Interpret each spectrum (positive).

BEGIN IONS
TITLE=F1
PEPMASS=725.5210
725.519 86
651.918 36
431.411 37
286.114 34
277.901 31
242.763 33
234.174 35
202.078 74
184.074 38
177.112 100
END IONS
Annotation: Tentative composition C38H75N2NaO7P+. This ion alone may not settle the call. Estimated probability 0.70. The spectrum may be mixed. Retention time: 5.3 min. Energy setting: 23.

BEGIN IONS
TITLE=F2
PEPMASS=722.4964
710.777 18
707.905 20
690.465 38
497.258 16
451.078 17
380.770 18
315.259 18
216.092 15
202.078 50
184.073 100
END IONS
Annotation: Tentative composition C37H73NO10P+. This scan alone may not settle the call. Retention time: 5.3 min. Energy setting: 23.

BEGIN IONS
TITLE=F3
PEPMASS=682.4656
650.433 15
562.502 13
408.894 17
270.323 14
221.139 14
202.078 51
196.235 13
184.073 100 C5H15NO4P+
177.112 34
133.086 68
128.961 13 C3NO3P+•
90.063 16
89.060 70
87.044 24 C4H7O2+
END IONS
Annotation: Tentative composition C34H69NO10P+. This scan alone may not settle the call. Estimated probability 0.70. The spectrum may be mixed. Retention time: 5.3 min. Energy setting: 23.
Possible structures for C34H68NO10P [M+H]+ (probability): COCCCCCCCCCCCC(=O)OCC(COP(=O)([O-])OCC[N+](C)(C)C)OC(=O)CCCCCCCCCCCOC (30%); none of these (70%)

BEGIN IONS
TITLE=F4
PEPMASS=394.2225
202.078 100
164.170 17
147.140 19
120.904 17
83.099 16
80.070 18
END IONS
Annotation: Tentative formulas, best first: C21H32NO6+ (score 0.08, explains 32%). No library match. Retention time: 5.4 min. Energy setting: 23.

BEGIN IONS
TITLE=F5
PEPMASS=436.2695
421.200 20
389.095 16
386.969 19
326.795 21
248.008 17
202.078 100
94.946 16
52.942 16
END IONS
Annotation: Tentative composition C24H38NO6+. This scan alone may not settle the call. Retention time: 5.4 min. Energy setting: 23.

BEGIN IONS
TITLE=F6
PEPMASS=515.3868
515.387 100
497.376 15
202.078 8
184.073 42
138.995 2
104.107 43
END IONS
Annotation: Neutral losses: H2O to 497.376. No formula scored well. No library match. Retention time: 5.4 min. Energy setting: 23.

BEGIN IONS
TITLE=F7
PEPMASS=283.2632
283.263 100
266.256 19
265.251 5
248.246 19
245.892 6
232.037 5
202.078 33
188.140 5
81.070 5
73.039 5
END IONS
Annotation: The ion is C18H35O2+. This ion alone may not settle the call. Retention time: 5.4 min. Energy setting: 23.

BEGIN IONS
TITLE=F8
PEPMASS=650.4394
650.441 23 C33H65NO9P+ (precursor)
202.078 10
184.073 100 C5H15NO4P+
END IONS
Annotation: Likely the lipid PC 25:1;O (C33H64NO9P, [M+H]+). Estimated probability 0.82. Retention time: 5.4 min. Energy setting: 23.

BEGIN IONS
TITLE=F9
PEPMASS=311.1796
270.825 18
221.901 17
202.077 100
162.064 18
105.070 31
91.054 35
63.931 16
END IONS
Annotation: Tentative formulas, best first: C24H23+ (score 0.86, explains 56%). Assuming C24H23+: assigned ions: 105.070 C8H9+, 91.054 C7H7+. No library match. Retention time: 5.4 min. Energy setting: 23.

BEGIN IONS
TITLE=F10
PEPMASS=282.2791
282.279 100 C18H36NO+ (precursor)
265.253 14 C18H33O+ (NH3 lost)
247.242 10 C18H31+ (H2O + NH3 lost)
206.163 1
202.078 5
179.171 1
177.163 2
163.148 2
149.133 2 C11H17+
143.069 1
135.117 3 C10H15+
128.107 2 C7H14NO+
123.117 1 C9H15+
111.116 3 C8H15+
104.910 1
100.075 1 C5H10NO+
97.101 3 C7H13+
95.085 2 C7H11+
83.086 2 C6H11+
81.070 1 C6H9+
69.070 2 C5H9+
END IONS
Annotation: A weak lead: FA 18:1 amide, C18H35NO, [M+H]+. Estimated probability 0.53. Retention time: 5.4 min. Energy setting: 23.

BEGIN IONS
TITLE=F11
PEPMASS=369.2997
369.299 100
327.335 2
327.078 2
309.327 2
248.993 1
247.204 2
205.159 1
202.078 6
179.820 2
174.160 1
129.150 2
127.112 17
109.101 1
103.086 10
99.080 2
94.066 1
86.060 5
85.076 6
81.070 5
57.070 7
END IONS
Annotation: The ion is C22H41O4+. This scan alone may not settle the call. Retention time: 5.4 min. Energy setting: 23.

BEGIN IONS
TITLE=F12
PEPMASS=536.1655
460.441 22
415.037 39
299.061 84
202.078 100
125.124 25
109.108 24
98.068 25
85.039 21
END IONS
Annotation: Likely siloxane background ion. This scan alone may not settle the call. Estimated probability 0.93. Retention time: 5.4 min. Energy setting: 23.

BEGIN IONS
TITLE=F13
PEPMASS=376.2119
320.711 24
202.078 100 C16H10+•
130.133 22
85.081 26
END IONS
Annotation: Tentative composition C21H30NO5+. Estimated probability 0.60. Retention time: 5.4 min. Energy setting: 23.
Possible structures for C21H26O5 [M+NH4]+ (probability): prednisone, CC12C=CC(=O)C=C1CCC1C2C(=O)CC2(C)C1CCC2(O)C(=O)CO (30%); none of these (70%)

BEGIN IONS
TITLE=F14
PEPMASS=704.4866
704.488 29 C37H71NO9P+ (precursor)
605.315 4
202.078 16
184.073 100 C5H15NO4P+
133.086 7
89.060 9
END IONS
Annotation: A weak lead: PS 31:0, C37H72NO10P, [M+H-H2O]+. Estimated probability 0.59. Retention time: 5.4 min. Energy setting: 23.

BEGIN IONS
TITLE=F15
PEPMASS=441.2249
441.224 100 C24H34NaO6+ (precursor)
202.078 8 C16H10+•
182.812 2
140.883 2
83.892 1
END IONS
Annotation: Tentative composition C24H34NaO6+. This ion alone may not settle the call. Estimated probability 0.71. Retention time: 5.4 min. Energy setting: 23.

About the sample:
Organism or sample type: Homo sapiens
Acquired on: Thermo Orbitrap Exploris 240
Treatment: HCMV infection (TB40/E-GFP)
Time: 24 hours post infection
Material: cultured fibroblast cells
Strain: HFF-hTERT fibroblasts
Sample: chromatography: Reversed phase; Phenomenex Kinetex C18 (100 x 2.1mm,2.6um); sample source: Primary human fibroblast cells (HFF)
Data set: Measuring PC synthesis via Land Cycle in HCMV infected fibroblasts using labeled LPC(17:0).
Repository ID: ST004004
